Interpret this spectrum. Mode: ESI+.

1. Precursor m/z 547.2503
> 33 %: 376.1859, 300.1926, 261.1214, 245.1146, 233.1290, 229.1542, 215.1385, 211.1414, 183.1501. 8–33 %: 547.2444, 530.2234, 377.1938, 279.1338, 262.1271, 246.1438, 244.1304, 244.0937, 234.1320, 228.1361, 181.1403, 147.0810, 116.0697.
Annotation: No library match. Formula candidates: C24H39N2O12+ (100% of fragment height). Losses from the precursor: NH3 to 530.2234. Small ions: 116.0697 C5H10NO2+. Eluted at 2.9 min.

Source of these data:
Acquired on: maXis
Sample: setting: bioreactor; treatment: Phenalanocholic acid; time: 6 h
Data set: Bile Acid Bioreactor Samples
